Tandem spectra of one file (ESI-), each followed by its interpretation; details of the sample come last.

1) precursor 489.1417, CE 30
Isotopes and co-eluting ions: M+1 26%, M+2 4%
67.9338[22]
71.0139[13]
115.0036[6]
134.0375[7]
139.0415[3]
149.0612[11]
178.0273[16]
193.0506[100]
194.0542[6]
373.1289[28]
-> Candidate ion formulas, none certain: C25H21N4O7- 0.28. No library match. Retention 9.1 min.

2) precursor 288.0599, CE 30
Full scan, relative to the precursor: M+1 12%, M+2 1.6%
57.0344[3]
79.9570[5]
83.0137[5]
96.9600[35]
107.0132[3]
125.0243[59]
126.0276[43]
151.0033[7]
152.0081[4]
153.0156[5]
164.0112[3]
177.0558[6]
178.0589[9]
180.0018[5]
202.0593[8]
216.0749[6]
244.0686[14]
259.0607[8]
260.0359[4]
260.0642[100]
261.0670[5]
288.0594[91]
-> Composition C15H11O6-; not identified further. The selected precursor is its M+1 isotope peak. Retention 8.5 min.

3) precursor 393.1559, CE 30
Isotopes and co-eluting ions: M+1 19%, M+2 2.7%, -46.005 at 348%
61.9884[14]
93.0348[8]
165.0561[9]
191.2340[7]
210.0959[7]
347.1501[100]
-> Ion formula probably C20H25O8-. (p = 0.65). Retention 7.7 min.
Annotated peaks: 93.0348 C6H5O- | 165.0561 C9H9O3- | 347.1501 C19H23O6- (CH2O2 lost)

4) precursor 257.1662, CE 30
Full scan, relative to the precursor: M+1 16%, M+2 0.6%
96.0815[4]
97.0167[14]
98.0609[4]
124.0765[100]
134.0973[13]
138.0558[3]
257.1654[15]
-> Ion formula probably C16H21N2O-. (p = 0.51). Retention 8.1 min.
Annotated peaks: 98.0609 C5H8NO- | 124.0765 C7H10NO- | 134.0973 C9H12N- | 257.1654 C16H21N2O- (precursor)

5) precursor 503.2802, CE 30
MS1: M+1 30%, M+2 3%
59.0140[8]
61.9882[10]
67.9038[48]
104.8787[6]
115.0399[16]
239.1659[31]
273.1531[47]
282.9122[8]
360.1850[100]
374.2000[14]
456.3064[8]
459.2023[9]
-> No confident formula. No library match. Retention 7.9 min.

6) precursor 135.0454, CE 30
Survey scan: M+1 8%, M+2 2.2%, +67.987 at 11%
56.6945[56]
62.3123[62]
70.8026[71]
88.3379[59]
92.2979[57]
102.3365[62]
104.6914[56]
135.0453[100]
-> Composition C8H7O2-; not identified further. This scan alone may not settle the call. Much of the strong signal is not assigned to this ion. Retention 8.3 min.

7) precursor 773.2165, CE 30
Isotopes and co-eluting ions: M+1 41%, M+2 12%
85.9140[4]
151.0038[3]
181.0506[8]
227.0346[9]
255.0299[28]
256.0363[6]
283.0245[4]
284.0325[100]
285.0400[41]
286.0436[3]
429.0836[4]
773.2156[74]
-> Ion formula probably C33H41O21-. (p = 0.51). Retention 7.6 min.
Annotated peaks: 181.0506 C9H9O4- | 227.0346 C13H7O4- | 284.0325 C15H8O6-• | 285.0400 C15H9O6- | 773.2156 C33H41O21- (precursor)

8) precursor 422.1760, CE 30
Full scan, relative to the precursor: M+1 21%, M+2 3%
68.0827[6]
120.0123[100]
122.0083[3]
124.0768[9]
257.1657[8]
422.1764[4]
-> C20H28N3O5S-; most likely C20H29N3O5S as [M-H]-. No structure assigned. (p = 0.85). Retention 7.8 min.
Annotated peaks: 120.0123 C3H6NO2S- | 124.0768 C7H10NO- | 257.1657 C16H21N2O- | 422.1764 C20H28N3O5S- (precursor)

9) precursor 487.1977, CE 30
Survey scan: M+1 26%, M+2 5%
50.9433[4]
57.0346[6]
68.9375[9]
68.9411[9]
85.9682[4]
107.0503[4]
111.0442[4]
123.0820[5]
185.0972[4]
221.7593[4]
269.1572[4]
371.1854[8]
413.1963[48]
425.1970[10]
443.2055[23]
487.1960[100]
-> Ion formula probably C26H31O9-. (p = 0.75). Retention 8.3 min.
Chance of each structure for C26H32O9 [M-H]-: Limonoate A-ring-lactone, CC1(C)OC2CC(=O)OCC23C1CC(=O)C1(C)C3CCC(C)(C(O)c2ccoc2)C12OC2C(=O)O: 13% | isolimonoic acid, CC1(C)OCC2(C(O)CC(=O)O)C1CC(=O)C1(C)C2CCC2(C)C(c3ccoc3)OC(=O)C3OC321: 10% | CC1(C)OCC2(C=CC(=O)O)C1C(O)C(O)C1(C)C2CCC2(C)C(c3ccoc3)OC(=O)C3OC321: 7% | something else: 70%
Annotated peaks: 57.0346 C3H5O- | 107.0503 C7H7O- | 111.0442 C6H7O2- | 123.0820 C8H11O- | 185.0972 C13H13O- | 371.1854 C22H27O5- | 413.1963 C24H29O6- (C2H2O3 lost) | 425.1970 C25H29O6- (CH2O3 lost) | 487.1960 C26H31O9- (precursor)

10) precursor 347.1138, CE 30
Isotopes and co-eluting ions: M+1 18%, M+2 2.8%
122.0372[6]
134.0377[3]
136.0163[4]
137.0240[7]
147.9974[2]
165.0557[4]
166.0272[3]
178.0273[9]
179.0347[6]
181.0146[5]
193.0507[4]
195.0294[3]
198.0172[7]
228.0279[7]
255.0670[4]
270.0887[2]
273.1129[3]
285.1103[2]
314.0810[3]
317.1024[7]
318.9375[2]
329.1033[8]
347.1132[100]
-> [M-H]- of C18H20O7; a weak lead is COc1cc(CC(CO)c2cc(C(=O)O)cc(OC)c2O)ccc1O or something close to it. Likely class: Stilbenes. (p = 0.51). Retention 7.8 min.
Chance of each structure for C18H20O7 [M-H]-: COc1cc(CC(CO)c2cc(C(=O)O)cc(OC)c2O)ccc1O: 35% | something else: 65%
Annotated peaks: 122.0372 C7H6O2-• | 134.0377 C8H6O2-• | 136.0163 C7H4O3-• | 137.0240 C7H5O3- | 165.0557 C9H9O3- | 166.0272 C8H6O4-• | 178.0273 C9H6O4-• | 179.0347 C9H7O4- | 181.0146 C8H5O5- | 193.0507 C10H9O4- | 195.0294 C9H7O5- | 198.0172 C8H6O6-• | 228.0279 C9H8O7-• | 270.0887 C16H14O4-• | 273.1129 C16H17O4- (C2H2O3 lost) | 317.1024 C17H17O6- (CH2O lost) | 329.1033 C18H17O6- (H2O lost) | 347.1132 C18H19O7- (precursor)

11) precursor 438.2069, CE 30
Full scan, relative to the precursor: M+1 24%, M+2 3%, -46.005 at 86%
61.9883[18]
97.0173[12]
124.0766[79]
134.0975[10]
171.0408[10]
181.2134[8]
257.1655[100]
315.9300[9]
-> Candidate ion formulas, none certain: C21H32N3O5S- 0.82. Assuming C21H32N3O5S-: assigned ions: 257.1655 C16H21N2O-, 171.0408 C6H7N2O4-, 134.0975 C9H12N-, 124.0766 C7H10NO-. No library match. Retention 8.1 min.

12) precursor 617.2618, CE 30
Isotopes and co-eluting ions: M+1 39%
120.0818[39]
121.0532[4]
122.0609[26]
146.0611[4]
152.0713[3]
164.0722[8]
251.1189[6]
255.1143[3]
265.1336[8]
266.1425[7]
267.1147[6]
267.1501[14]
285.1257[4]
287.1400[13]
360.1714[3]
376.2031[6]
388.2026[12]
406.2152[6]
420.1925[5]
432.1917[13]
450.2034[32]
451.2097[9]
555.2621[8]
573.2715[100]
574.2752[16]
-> Mass differences fit CO2 to 573.2715. Candidate ion formulas, none certain: C33H37N4O8- 0.16. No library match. Retention 9.0 min.

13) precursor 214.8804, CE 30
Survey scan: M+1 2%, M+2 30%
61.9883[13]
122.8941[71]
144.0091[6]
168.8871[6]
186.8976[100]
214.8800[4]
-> Reads as inorganic or metal-containing ion. (p = 0.80). Retention 8.3 min.

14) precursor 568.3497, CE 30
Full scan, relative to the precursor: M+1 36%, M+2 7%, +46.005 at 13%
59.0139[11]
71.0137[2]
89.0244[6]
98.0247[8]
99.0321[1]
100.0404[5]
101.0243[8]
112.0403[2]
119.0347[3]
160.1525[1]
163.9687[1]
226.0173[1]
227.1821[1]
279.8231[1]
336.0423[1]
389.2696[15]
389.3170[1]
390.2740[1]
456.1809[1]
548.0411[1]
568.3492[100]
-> Candidate ion formulas, none certain: C30H50NO9- 0.89. The first would be C30H51NO9 as [M-H]-. Assuming C30H50NO9-: fragments: 389.2696 C24H37O4-, 119.0347 C4H7O4-, 112.0403 C5H6NO2-, 101.0243 C4H5O3-, 100.0404 C4H6NO2-, 98.0247 C4H4NO2-, 89.0244 C3H5O3-, 71.0137 C3H3O2-, 59.0139 C2H3O2-. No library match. Retention 8.7 min.

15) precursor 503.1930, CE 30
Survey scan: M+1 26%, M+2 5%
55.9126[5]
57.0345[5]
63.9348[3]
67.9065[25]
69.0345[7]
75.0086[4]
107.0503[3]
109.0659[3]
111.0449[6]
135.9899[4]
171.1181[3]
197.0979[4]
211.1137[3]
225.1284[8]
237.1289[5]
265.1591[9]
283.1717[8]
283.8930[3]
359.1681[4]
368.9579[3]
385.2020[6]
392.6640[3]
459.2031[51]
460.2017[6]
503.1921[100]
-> Mass differences fit CO2 to 459.2031. No confident formula. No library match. Retention 8.6 min.

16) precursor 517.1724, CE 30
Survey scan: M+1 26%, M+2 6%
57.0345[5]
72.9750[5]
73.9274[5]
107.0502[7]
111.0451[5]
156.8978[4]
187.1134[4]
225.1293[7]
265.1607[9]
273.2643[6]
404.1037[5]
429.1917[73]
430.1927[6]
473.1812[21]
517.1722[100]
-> Mass differences fit CO2 to 473.1812. No confident formula. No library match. Retention 8.6 min.

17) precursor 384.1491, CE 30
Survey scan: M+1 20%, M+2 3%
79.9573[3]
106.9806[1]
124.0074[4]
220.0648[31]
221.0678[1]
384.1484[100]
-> Candidate ion formulas, none certain: C18H26NO6S- 0.51. The first would be C18H27NO6S as [M-H]-. Assuming C18H26NO6S-: main product ions: 220.0648 C8H14NO4S-, 124.0074 C2H6NO3S-. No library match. Retention 8.5 min.

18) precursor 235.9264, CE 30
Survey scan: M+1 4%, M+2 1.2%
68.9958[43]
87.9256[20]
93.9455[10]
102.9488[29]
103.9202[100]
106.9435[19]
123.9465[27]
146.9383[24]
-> Reads as inorganic or metal-containing ion. (p = 0.80). Retention 7.8 min.

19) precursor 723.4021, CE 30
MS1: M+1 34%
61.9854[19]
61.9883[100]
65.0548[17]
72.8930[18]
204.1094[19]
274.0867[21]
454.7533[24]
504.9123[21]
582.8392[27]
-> Candidate ion formulas, none certain: C44H55N2O7- 0.28. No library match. Retention 7.6 min.

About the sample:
Instrument: Thermo Scientific Q Exactive Plus
Accession: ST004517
